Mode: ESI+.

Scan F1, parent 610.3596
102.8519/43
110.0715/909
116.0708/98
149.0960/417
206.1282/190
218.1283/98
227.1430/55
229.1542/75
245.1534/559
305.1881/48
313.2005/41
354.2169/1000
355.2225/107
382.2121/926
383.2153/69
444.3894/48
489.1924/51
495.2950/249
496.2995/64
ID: Fragments with one fitting formula: 149.0960 C10H13O+, 116.0708 C5H10NO2+, 110.0715 C5H8N3+. Possible markers: 110.0715 (histidine immonium). RT 299 s.

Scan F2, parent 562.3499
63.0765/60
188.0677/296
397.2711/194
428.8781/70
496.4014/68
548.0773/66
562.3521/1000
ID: [M+Na]+ of C33H49NO5; a weak lead is Phe-DCA, CC(CCC(=O)NC(Cc1ccccc1)C(=O)O)C1CCC2C3CCC4CC(O)CCC4(C)C3CC(O)C12C or something close to it. (p = 0.69). RT 362 s.
Structure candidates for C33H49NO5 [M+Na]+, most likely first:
Phe-DCA, CC(CCC(=O)NC(Cc1ccccc1)C(=O)O)C1CCC2C3CCC4CC(O)CCC4(C)C3CC(O)C12C (50%)
none of these (50%)
Peak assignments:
m/z 188.0677 C9H11NNaO2+
m/z 397.2711 C24H38NaO3+
m/z 562.3521 precursor

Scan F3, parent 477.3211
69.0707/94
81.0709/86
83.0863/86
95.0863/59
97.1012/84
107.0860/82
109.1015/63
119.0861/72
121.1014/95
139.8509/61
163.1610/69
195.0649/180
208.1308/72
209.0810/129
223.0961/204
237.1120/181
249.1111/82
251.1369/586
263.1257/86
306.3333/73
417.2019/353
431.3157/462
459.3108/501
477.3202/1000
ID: Ion formula C28H45O6+; adduct and structure open. (p = 0.96). RT 350 s.
Structure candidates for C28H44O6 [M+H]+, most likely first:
Cc1c(O)c(O)c(C)c2c1OC(C)(CCCC(C)CCCC(C)CCCC(C)C(=O)O)CC2=O (7%)
COC1=C(OC)C(=O)C(CCCCCCCCCC=CCCCCCCCC(=O)O)=C(C)C1=O (in silico) (6%)
none of these (87%)
Peak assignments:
m/z 69.0707 C5H9+
m/z 81.0709 C6H9+
m/z 83.0863 C6H11+
m/z 95.0863 C7H11+
m/z 97.1012 C7H13+
m/z 107.0860 C8H11+
m/z 109.1015 C8H13+
m/z 119.0861 C9H11+
m/z 121.1014 C9H13+
m/z 195.0649 C10H11O4+
m/z 209.0810 C11H13O4+
m/z 223.0961 C12H15O4+
m/z 237.1120 C13H17O4+
m/z 431.3157 C27H43O4+
m/z 459.3108 C28H43O5+
m/z 477.3202 precursor

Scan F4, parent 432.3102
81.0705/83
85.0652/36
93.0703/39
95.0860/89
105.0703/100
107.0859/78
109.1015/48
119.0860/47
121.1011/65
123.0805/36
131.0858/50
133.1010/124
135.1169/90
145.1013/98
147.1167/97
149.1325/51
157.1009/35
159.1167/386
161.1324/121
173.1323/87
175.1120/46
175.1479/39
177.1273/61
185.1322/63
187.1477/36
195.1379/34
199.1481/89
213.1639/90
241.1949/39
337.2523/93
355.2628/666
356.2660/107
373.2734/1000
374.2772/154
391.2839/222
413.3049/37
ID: Best ion formula, uncertain: C26H42NO4+. Another ion of the same compound would help confirm this. (p = 0.85). RT 314 s.
Peak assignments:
m/z 81.0705 C6H9+
m/z 95.0860 C7H11+
m/z 105.0703 C8H9+
m/z 107.0859 C8H11+
m/z 109.1015 C8H13+
m/z 119.0860 C9H11+
m/z 121.1011 C9H13+
m/z 131.0858 C10H11+
m/z 133.1010 C10H13+
m/z 135.1169 C10H15+
m/z 145.1013 C11H13+
m/z 147.1167 C11H15+
m/z 149.1325 C11H17+
m/z 159.1167 C12H15+
m/z 161.1324 C12H17+
m/z 173.1323 C13H17+
m/z 175.1120 C12H15O+
m/z 177.1273 C12H17O+
m/z 185.1322 C14H17+
m/z 199.1481 C15H19+
m/z 213.1639 C16H21+
m/z 337.2523 C24H33O+
m/z 355.2628 C24H35O2+
m/z 373.2734 C24H37O3+
m/z 391.2839 C24H39O4+

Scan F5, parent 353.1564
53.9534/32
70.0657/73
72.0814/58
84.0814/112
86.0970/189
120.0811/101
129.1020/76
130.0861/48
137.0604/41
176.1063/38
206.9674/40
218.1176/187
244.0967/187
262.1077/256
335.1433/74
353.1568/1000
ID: Tentative formulas, best first: C14H21N6O5+ 0.35. Fragments with one fitting formula: 137.0604 C8H9O2+, 130.0861 C6H12NO2+, 129.1020 C6H13N2O+, 120.0811 C8H10N+, 86.0970 C5H12N+, 84.0814 C5H10N+, 72.0814 C4H10N+, 70.0657 C4H8N+. Possible markers: 120.0811 (phenylalanine immonium), 86.0970 (leucine or isoleucine immonium), 84.0814 (lysine or pipecolate immonium). RT 167 s.

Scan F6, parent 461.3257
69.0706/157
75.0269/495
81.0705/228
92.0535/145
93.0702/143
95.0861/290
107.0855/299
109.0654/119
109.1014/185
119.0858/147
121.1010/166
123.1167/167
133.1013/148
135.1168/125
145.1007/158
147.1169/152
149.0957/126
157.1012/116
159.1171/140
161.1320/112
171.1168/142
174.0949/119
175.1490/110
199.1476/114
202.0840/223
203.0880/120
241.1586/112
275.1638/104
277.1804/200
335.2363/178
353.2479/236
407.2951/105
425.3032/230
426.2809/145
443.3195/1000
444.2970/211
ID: Ion formula C28H45O5+; adduct and structure open. (p = 0.94). RT 265 s.
Peak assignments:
m/z 69.0706 C5H9+
m/z 81.0705 C6H9+
m/z 93.0702 C7H9+
m/z 95.0861 C7H11+
m/z 107.0855 C8H11+
m/z 109.0654 C7H9O+
m/z 109.1014 C8H13+
m/z 119.0858 C9H11+
m/z 121.1010 C9H13+
m/z 123.1167 C9H15+
m/z 133.1013 C10H13+
m/z 135.1168 C10H15+
m/z 145.1007 C11H13+
m/z 147.1169 C11H15+
m/z 149.0957 C10H13O+
m/z 157.1012 C12H13+
m/z 159.1171 C12H15+
m/z 161.1320 C12H17+
m/z 171.1168 C13H15+
m/z 175.1490 C13H19+
m/z 199.1476 C15H19+
m/z 241.1586 C17H21O+
m/z 275.1638 C17H23O3+
m/z 277.1804 C17H25O3+
m/z 407.2951 C28H39O2+

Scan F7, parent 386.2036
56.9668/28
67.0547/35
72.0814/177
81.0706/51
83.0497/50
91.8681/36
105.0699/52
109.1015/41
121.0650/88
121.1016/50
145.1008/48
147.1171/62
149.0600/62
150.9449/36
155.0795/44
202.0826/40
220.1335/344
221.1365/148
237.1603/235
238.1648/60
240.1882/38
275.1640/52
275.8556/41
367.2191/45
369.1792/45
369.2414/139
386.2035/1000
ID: Fragments with one fitting formula: 147.1171 C11H15+, 121.1016 C9H13+, 121.0650 C8H9O+, 109.1015 C8H13+, 105.0699 C8H9+, 83.0497 C5H7O+, 81.0706 C6H9+, 72.0814 C4H10N+, 67.0547 C5H7+. RT 208 s.

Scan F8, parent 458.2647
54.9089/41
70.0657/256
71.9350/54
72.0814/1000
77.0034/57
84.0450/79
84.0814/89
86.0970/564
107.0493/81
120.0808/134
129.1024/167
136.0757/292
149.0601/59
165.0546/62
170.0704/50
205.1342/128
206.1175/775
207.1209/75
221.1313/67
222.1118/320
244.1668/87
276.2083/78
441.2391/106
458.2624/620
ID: Tentative formulas, best first: C25H36N3O5+ 0.87. The first would be C25H35N3O5 as [M+H]+. Under C25H36N3O5+: fragment formulas: 441.2391 C25H33N2O5+, 244.1668 C11H22N3O3+, 222.1118 C12H16NO3+, 206.1175 C12H16NO2+, 205.1342 C12H17N2O+, 165.0546 C9H9O3+, 149.0601 C9H9O2+, 136.0757 C8H10NO+, 129.1024 C6H13N2O+, 120.0808 C8H10N+, 107.0493 C7H7O+, 86.0970 C5H12N+, 84.0814 C5H10N+, 84.0450 C4H6NO+, 72.0814 C4H10N+, 70.0657 C4H8N+. Precursor loses NH3 to 441.2391. RT 155 s.

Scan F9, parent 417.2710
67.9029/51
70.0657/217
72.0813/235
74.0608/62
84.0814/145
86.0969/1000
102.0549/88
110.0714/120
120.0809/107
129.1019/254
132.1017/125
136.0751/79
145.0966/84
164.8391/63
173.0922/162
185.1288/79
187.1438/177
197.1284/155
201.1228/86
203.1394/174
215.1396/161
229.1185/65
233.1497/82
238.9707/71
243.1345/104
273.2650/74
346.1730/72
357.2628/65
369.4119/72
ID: C19H37N4O6+; most likely C19H36N4O6 as [M+H]+. No structure assigned. Likely class: Polypeptides. (p = 0.85). RT 155 s.
Peak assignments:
m/z 70.0657 C4H8N+
m/z 72.0813 C4H10N+
m/z 74.0608 C3H8NO+
m/z 84.0814 C5H10N+
m/z 86.0969 C5H12N+
m/z 102.0549 C4H8NO2+
m/z 110.0714 C5H8N3+
m/z 120.0809 C8H10N+
m/z 129.1019 C6H13N2O+
m/z 132.1017 C6H14NO2+
m/z 136.0751 C8H10NO+
m/z 145.0966 C6H13N2O2+
m/z 173.0922 C7H13N2O3+
m/z 185.1288 C9H17N2O2+
m/z 187.1438 C9H19N2O2+
m/z 197.1284 C10H17N2O2+
m/z 201.1228 C9H17N2O3+
m/z 203.1394 C9H19N2O3+
m/z 215.1396 C10H19N2O3+
m/z 229.1185 C10H17N2O4+
m/z 233.1497 C10H21N2O4+
m/z 243.1345 C11H19N2O4+
m/z 273.2650 C14H33N4O+

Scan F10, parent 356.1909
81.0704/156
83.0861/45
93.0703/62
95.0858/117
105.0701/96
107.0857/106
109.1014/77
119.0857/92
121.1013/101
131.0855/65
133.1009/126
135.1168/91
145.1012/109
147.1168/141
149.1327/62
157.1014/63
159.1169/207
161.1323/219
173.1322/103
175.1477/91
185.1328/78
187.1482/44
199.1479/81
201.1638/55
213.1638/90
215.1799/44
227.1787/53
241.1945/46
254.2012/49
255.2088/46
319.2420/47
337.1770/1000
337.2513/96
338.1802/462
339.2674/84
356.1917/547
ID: Fragments with one fitting formula: 159.1169 C12H15+, 157.1014 C12H13+, 149.1327 C11H17+, 147.1168 C11H15+, 145.1012 C11H13+, 135.1168 C10H15+, 133.1009 C10H13+, 131.0855 C10H11+, 121.1013 C9H13+, 119.0857 C9H11+, 109.1014 C8H13+, 107.0857 C8H11+, 105.0701 C8H9+, 95.0858 C7H11+, 93.0703 C7H9+, 81.0704 C6H9+. RT 278 s.

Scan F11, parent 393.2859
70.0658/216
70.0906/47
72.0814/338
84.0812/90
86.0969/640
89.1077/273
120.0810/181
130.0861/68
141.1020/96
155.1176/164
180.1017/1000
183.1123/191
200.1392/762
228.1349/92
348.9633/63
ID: Tentative formulas, best first: C21H37N4O3+ 0.72. The first would be C21H36N4O3 as [M+H]+. Under C21H37N4O3+: fragment formulas: 228.1349 C10H18N3O3+, 200.1392 C9H18N3O2+, 183.1123 C9H15N2O2+, 180.1017 C10H14NO2+, 155.1176 C8H15N2O+, 141.1020 C7H13N2O+, 130.0861 C6H12NO2+, 120.0810 C8H10N+, 89.1077 C4H13N2+, 86.0969 C5H12N+, 84.0812 C5H10N+, 72.0814 C4H10N+, 70.0658 C4H8N+. RT 173 s.

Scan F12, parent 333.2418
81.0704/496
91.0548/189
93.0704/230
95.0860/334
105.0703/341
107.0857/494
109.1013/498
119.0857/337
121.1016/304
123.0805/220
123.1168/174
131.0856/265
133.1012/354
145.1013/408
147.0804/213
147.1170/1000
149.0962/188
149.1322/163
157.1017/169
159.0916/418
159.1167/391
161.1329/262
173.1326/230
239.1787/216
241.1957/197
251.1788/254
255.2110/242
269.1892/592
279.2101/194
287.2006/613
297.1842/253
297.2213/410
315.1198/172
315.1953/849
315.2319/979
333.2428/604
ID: C21H33O3+; most likely C21H32O3 as [M+H]+. No structure assigned. Likely class: Steroids and steroid derivatives. (p = 0.85). RT 214 s.
Structure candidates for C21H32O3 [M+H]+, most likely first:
Alfaxalone, CC(=O)C1CCC2C3CCC4CC(O)CCC4(C)C3C(=O)CC12C (30%)
CC(=O)C1=CCC2C3CCC4CC(O)C(O)CC4(C)C3CCC12C (13%)
21-Hydroxypregnenolone, CC12CCC(O)CC1=CCC1C2CCC2(C)C(C(=O)CO)CCC12 (12%)
CC(=O)C1CCC2C3CC(O)=C4CC(O)CCC4(C)C3CCC12C (8%)
none of these (37%)
Peak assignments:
m/z 81.0704 C6H9+
m/z 91.0548 C7H7+
m/z 93.0704 C7H9+
m/z 95.0860 C7H11+
m/z 105.0703 C8H9+
m/z 107.0857 C8H11+
m/z 109.1013 C8H13+
m/z 119.0857 C9H11+
m/z 121.1016 C9H13+
m/z 123.0805 C8H11O+
m/z 123.1168 C9H15+
m/z 131.0856 C10H11+
m/z 133.1012 C10H13+
m/z 145.1013 C11H13+
m/z 147.0804 C10H11O+
m/z 147.1170 C11H15+
m/z 149.0962 C10H13O+
m/z 149.1322 C11H17+
m/z 157.1017 C12H13+
m/z 159.1167 C12H15+
m/z 161.1329 C12H17+
m/z 173.1326 C13H17+
m/z 241.1957 C18H25+
m/z 251.1788 C19H23+
m/z 255.2110 C19H27+
m/z 279.2101 C21H27+
m/z 287.2006 C19H27O2+
m/z 297.2213 C21H29O+
m/z 315.2319 C21H31O2+
m/z 333.2428 precursor

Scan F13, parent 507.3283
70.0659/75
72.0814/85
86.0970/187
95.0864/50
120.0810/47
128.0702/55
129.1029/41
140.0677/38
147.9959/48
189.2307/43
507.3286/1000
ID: Fragments with one fitting formula: 129.1029 C6H13N2O+, 120.0810 C8H10N+, 86.0970 C5H12N+, 72.0814 C4H10N+. Possible markers: 120.0810 (phenylalanine immonium), 86.0970 (leucine or isoleucine immonium). RT 205 s.

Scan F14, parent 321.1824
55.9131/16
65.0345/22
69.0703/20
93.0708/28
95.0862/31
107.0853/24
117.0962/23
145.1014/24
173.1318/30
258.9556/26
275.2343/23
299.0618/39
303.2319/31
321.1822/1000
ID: Ion formula C20H26NaO2+; adduct and structure open. Another ion of the same compound would help confirm this. RT 354 s.

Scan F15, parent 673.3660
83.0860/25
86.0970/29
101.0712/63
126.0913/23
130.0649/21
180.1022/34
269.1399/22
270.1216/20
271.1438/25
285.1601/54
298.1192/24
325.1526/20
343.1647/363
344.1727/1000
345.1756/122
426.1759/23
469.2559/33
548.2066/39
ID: C32H49N8O8+; most likely C32H48N8O8 as [M+H]+. No structure assigned. Likely class: Polypeptides. A better scan would help confirm this. (p = 0.87). RT 202 s.
Peak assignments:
m/z 101.0712 C4H9N2O+
m/z 285.1601 C17H21N2O2+
m/z 343.1647 C19H23N2O4+
m/z 344.1727 C17H22N5O3+

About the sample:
Organism or sample type: Rattus norvegicus
MS platform: Q Exactive
Time: time point 2
Method: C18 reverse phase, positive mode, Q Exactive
Treatment: prebiotic diet (GOS and polydextrose)
Latitude and longitude as deposited: 42.06 N, 87.67 W
Strain: Sprague Dawley
Material: feces
Extract: methanol-water methanol-water (1:1)
Dataset: ONR Primary - Stool and Plasma
Tags: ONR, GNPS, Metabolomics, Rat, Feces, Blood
